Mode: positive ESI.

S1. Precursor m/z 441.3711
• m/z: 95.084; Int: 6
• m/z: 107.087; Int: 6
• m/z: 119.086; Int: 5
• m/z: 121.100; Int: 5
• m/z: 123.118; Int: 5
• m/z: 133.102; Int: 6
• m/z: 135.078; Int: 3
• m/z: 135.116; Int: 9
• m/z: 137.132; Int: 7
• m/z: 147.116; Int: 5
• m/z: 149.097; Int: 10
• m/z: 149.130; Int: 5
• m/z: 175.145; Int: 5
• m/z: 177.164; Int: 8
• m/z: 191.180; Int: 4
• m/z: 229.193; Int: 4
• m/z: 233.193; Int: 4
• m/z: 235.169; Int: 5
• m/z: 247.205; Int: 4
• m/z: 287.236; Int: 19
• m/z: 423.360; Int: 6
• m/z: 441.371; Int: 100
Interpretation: Main product ions: 423.360 C30H47O+, 287.236 C20H31O+, 177.164 C13H21+, 137.132 C10H17+, 135.116 C10H15+, 133.102 C10H13+. Tentatively 11-oxo-alpha-amyrin, CC1CCC2(C)CCC3(C)C(=CC(=O)C4C5(C)CCC(O)C(C)(C)C5CCC43C)C2C1C or a related isomer (C30H48O2, [M+H]+). RT = 9.4 min

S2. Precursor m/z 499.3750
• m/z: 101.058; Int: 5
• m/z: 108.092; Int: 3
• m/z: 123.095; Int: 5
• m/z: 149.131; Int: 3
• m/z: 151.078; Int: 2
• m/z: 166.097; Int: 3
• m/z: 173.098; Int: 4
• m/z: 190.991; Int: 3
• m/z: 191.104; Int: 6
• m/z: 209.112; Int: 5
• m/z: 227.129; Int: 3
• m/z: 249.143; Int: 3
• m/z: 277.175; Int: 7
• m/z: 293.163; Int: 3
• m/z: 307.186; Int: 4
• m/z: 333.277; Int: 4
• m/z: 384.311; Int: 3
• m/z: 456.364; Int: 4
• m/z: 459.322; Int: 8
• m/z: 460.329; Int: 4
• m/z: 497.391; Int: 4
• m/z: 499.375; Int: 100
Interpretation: Assigned ions: 307.186 C16H28NaO4+, 277.175 C15H26NaO3+, 191.104 C10H16NaO2+. Tentative composition C30H52NaO4+. RT = 9.4 min

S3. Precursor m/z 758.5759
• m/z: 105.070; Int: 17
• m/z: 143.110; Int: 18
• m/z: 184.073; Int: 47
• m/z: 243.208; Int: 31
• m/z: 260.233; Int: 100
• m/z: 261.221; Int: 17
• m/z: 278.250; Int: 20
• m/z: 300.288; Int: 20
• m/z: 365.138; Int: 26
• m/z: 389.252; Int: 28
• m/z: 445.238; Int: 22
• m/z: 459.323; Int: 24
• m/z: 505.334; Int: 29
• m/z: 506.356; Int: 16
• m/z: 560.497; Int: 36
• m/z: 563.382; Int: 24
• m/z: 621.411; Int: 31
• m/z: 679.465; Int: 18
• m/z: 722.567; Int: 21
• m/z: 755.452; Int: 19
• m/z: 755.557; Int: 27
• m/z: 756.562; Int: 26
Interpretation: Low-mass fragments fit 105.070 C8H9+. RT = 9.4 min

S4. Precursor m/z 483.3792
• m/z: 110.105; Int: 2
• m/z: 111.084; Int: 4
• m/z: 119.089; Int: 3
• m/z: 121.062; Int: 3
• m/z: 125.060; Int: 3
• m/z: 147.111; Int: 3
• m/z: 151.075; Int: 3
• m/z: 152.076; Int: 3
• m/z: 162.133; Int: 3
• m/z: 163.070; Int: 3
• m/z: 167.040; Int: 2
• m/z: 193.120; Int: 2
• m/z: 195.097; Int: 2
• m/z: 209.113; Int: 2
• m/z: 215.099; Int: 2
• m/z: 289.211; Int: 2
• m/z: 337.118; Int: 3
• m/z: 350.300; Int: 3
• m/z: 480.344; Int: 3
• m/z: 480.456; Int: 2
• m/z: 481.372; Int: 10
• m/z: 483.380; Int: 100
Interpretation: Tentative composition C30H52NaO3+. This scan alone may not settle the call. RT = 9.6 min

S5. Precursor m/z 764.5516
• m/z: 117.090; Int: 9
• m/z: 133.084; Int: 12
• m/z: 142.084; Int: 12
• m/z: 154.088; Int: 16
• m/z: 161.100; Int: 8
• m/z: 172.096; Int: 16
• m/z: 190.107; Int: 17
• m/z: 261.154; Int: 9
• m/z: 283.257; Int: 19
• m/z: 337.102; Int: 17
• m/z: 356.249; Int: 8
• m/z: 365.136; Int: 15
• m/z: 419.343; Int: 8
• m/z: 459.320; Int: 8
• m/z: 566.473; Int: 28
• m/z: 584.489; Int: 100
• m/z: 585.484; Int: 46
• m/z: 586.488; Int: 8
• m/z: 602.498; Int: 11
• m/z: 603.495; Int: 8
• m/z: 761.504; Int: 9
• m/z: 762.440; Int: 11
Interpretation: Neutral losses: C6H10O5 to 602.498, C6H12O6 to 584.489. RT = 9.3 min

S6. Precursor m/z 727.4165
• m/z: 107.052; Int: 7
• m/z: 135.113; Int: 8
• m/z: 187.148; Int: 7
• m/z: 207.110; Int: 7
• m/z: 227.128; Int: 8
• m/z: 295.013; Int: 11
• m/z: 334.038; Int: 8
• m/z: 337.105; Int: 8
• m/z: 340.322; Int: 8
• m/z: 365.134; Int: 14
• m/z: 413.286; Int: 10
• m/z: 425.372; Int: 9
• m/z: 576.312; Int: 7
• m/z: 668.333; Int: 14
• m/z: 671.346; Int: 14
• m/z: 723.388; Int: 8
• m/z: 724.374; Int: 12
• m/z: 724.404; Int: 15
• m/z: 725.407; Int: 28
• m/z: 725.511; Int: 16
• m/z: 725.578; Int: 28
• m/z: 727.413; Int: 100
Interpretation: No annotation. RT = 9.6 min

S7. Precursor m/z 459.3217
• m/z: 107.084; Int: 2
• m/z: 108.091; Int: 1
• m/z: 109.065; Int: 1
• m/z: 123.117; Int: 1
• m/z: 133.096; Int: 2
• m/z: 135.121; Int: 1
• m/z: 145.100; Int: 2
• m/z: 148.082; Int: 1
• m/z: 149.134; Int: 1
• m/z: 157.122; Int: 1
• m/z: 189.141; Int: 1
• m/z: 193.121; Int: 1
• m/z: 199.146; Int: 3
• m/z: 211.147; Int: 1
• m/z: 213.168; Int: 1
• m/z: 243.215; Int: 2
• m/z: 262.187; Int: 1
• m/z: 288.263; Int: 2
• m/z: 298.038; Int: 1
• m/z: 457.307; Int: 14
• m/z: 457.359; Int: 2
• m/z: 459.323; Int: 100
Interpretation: Tentative composition C27H43N2O4+. This scan alone may not settle the call. RT = 9.3 min

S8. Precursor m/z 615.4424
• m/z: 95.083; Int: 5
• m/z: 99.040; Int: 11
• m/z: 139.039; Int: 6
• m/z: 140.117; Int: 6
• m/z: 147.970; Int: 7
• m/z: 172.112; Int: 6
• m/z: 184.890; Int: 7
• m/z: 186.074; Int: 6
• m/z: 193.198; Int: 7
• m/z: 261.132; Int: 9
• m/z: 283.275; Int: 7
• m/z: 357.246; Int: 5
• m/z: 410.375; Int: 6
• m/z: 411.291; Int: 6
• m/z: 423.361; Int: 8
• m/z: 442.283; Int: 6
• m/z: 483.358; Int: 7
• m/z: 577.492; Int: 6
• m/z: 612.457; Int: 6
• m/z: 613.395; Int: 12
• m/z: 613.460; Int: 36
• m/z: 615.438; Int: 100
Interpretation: Low-mass fragments fit 172.112 C12H14N+, 140.117 C7H14N3+, 139.039 C7H7O3+. RT = 9.5 min

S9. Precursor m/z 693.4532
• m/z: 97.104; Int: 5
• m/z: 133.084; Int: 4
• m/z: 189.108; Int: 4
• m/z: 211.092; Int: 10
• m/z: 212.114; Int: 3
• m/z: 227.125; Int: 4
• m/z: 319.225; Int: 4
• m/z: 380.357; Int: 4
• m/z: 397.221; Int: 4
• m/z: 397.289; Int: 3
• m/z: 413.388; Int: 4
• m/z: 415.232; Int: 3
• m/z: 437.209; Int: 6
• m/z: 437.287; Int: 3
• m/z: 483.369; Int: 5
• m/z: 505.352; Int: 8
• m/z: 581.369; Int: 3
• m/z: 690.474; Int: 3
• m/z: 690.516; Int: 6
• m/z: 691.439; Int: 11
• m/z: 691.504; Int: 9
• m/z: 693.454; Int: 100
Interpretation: Ion formula C37H66NaO10+; adduct and structure open. This scan alone may not settle the call. RT = 9.6 min

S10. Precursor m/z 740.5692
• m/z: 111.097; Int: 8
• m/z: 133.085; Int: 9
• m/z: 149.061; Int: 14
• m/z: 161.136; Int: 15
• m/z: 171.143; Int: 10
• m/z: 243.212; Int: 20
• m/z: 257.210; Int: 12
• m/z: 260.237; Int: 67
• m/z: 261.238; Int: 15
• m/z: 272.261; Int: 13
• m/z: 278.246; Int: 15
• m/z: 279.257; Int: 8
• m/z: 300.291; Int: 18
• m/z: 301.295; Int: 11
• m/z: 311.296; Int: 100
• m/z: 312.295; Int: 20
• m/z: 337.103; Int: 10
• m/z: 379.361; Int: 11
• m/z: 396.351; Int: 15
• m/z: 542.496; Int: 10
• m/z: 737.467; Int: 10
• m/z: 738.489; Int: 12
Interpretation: Tentative composition C42H78NO9+. This scan alone may not settle the call. RT = 9.3 min

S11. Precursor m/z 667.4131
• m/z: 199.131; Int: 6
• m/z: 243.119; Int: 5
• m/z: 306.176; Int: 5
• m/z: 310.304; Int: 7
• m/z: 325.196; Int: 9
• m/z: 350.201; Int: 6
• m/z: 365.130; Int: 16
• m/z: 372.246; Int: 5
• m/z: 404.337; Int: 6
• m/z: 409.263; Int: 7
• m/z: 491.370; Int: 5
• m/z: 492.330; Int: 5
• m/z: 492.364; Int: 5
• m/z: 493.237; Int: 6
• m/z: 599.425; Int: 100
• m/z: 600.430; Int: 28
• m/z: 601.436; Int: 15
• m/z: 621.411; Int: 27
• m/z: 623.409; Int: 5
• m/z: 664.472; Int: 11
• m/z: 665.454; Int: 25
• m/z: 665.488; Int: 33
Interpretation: Tentative composition C38H60NaO8+. This scan alone may not settle the call. RT = 9.8 min

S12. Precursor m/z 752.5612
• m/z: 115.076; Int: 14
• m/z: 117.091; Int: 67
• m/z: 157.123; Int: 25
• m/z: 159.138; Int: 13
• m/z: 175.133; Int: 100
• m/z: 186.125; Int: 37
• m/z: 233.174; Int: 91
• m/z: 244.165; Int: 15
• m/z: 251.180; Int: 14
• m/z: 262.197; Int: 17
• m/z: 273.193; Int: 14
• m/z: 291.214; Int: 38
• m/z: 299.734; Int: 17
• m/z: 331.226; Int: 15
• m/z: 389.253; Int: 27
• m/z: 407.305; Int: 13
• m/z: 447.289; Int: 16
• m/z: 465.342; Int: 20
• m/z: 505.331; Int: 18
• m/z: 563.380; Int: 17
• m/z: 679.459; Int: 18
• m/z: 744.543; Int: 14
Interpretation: Tentative composition C43H79NO7P+. This scan alone may not settle the call. RT = 9.4 min

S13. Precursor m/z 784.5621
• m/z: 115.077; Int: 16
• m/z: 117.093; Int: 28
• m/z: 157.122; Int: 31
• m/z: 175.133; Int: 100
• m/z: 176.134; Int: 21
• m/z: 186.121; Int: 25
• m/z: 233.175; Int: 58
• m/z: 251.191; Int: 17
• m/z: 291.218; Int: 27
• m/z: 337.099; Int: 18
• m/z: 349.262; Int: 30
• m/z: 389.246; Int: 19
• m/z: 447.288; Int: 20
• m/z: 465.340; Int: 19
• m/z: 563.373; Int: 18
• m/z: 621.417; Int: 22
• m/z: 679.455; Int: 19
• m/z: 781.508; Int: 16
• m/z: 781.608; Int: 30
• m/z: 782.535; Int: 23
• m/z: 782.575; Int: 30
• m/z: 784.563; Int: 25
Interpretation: Low-mass fragments fit 157.122 C9H17O2+. RT = 9.6 min

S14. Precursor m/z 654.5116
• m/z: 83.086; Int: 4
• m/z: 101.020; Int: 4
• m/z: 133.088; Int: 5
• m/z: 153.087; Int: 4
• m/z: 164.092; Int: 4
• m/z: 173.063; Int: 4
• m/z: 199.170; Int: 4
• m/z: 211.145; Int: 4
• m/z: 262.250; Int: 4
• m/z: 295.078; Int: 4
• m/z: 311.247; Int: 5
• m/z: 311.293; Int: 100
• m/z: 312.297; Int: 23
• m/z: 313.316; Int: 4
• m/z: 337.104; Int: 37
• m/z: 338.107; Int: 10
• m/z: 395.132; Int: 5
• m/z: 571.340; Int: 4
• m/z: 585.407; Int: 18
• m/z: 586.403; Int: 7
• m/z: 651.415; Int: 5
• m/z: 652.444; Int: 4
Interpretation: Peaks explained: 311.293 C20H39O2+, 199.170 C12H23O2+. Ion C34H72NO10+, likely [M+NH4]+ of C34H68O10; structure open. RT = 9.4 min.
Possible structures for C34H68O10 [M+NH4]+ (probability): 38% CCCCCCCCCCCCCCCCCC(=O)OCCOCCOCCOCCOCCOCCOCCOCCO | 62% other

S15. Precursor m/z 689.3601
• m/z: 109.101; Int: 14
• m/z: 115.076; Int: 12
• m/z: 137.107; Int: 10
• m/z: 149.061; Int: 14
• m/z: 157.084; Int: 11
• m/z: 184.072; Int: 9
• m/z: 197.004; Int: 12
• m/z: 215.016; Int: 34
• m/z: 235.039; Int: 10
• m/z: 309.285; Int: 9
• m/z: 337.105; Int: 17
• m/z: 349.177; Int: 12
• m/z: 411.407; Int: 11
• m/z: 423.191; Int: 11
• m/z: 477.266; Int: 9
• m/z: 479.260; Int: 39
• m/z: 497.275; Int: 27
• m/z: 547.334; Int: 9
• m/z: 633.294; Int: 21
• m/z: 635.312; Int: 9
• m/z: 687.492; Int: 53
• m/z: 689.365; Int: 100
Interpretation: Low-mass fragments fit 137.107 C8H13N2+, 115.076 C6H11O2+, 109.101 C8H13+. RT = 9.3 min

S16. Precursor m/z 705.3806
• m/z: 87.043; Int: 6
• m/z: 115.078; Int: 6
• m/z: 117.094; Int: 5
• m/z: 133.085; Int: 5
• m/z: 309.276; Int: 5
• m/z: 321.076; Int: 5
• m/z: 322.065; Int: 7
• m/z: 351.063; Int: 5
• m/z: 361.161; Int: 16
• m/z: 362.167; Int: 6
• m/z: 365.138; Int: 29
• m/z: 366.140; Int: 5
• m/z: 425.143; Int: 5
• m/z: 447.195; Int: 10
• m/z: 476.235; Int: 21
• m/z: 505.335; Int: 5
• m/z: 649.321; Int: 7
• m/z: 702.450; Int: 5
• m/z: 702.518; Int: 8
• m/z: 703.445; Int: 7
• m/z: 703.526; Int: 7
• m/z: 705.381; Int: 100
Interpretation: Assigned ions: 649.321 C32H50NaO12+, 365.138 C22H21O5+, 361.161 C18H26NaO6+. Tentative composition C36H58NaO12+. RT = 9.5 min

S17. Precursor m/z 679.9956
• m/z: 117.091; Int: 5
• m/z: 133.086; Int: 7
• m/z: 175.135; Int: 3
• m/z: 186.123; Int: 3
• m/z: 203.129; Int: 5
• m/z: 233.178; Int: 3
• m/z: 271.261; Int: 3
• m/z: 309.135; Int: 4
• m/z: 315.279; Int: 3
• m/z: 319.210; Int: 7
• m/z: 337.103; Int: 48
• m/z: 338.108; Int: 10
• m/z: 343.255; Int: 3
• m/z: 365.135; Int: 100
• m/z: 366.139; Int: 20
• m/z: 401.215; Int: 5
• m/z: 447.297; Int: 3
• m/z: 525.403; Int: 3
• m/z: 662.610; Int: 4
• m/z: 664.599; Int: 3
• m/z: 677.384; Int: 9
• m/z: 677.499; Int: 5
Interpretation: Low-mass fragments fit 133.086 C6H13O3+, 117.091 C6H13O2+. RT = 9.3 min

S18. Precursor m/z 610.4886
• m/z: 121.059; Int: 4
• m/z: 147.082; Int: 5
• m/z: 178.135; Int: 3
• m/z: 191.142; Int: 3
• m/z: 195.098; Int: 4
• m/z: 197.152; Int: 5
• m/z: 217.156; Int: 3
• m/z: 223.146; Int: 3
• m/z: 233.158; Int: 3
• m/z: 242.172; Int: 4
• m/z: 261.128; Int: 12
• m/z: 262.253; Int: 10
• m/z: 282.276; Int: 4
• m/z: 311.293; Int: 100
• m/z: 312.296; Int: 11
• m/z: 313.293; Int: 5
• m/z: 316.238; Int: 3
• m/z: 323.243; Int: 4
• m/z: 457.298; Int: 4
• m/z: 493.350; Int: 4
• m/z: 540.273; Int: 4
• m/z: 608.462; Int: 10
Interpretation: Ion C32H68NO9+, likely [M+NH4]+ of C32H64O9; structure open. Class: Fatty Acyls. This scan alone may not settle the call. RT = 9.5 min.
Possible structures for C32H64O9 [M+NH4]+ (probability): 46% CCCCCCCCCCCCCCCCCC(=O)OCCOCCOCCOCCOCCOCCOCCO | 54% other

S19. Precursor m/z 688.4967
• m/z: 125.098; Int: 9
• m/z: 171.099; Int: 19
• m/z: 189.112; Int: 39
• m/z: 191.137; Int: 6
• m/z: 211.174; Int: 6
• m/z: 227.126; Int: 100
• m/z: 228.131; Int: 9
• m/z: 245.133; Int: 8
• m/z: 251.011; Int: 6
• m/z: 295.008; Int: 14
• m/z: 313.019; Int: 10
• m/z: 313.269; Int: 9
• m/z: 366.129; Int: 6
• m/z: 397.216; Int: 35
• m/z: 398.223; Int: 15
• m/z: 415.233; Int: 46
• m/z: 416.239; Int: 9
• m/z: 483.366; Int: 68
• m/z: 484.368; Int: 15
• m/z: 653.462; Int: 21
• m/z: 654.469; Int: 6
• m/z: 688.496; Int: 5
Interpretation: Fragment formulas: 483.366 C28H51O6+, 227.126 C12H19O4+. Tentative composition C37H70NO10+. RT = 9.5 min

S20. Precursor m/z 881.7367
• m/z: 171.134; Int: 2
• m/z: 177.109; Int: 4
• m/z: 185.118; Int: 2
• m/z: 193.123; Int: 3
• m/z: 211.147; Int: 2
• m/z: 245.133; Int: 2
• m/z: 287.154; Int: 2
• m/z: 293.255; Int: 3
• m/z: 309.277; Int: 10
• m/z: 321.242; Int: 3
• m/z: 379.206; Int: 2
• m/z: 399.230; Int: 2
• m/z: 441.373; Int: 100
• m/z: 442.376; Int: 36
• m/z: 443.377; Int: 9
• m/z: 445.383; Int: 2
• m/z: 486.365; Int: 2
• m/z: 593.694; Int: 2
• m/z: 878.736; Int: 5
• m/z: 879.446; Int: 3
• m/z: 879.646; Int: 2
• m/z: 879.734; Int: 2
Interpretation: Main product ions: 441.373 C30H49O2+, 309.277 C20H37O2+. Tentative composition C60H97O4+. RT = 9.4 min

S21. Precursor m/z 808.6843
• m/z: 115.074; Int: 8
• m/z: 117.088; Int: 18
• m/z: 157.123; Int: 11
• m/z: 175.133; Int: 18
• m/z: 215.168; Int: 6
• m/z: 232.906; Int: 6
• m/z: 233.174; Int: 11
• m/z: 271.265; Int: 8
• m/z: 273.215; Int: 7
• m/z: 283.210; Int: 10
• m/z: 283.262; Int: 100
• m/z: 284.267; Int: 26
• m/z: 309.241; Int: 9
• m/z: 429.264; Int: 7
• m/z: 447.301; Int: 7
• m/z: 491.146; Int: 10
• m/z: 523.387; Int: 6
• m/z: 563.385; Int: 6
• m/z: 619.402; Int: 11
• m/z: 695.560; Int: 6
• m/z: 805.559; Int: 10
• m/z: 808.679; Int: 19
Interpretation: Tentatively CCCCCCCCCCCCCCCC(=O)OCCOCCOCCOCCOCCOCCOCCOCCOCCCCCCCCCCCCC or a related isomer (C45H90O10, [M+NH4]+). This scan alone may not settle the call. RT = 9.8 min.
Possible structures for C45H90O10 [M+NH4]+ (probability): 70% CCCCCCCCCCCCCCCC(=O)OCCOCCOCCOCCOCCOCCOCCOCCOCCCCCCCCCCCCC | 30% other

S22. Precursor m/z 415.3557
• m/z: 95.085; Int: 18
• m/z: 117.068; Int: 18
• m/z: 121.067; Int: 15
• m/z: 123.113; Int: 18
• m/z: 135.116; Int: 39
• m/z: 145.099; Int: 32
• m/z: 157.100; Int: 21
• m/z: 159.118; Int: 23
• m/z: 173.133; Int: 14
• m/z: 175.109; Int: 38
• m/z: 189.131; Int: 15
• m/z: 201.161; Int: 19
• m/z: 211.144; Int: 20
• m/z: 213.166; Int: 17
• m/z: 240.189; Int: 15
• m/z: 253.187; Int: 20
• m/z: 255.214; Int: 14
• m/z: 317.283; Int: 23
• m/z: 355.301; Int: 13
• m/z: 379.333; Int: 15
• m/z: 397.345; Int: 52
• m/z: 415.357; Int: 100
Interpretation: Fragment formulas: 397.345 C28H45O+, 317.283 C22H37O+, 173.133 C13H17+, 157.100 C12H13+, 135.116 C10H15+, 95.085 C7H11+. Ion formula C28H47O2+; adduct and structure open. RT = 9.8 min

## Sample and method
Species: Homo sapiens
Instrument: maXis
Study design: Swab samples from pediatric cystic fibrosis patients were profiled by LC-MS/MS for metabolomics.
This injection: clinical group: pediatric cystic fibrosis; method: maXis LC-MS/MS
Study: Pediatric CF samples
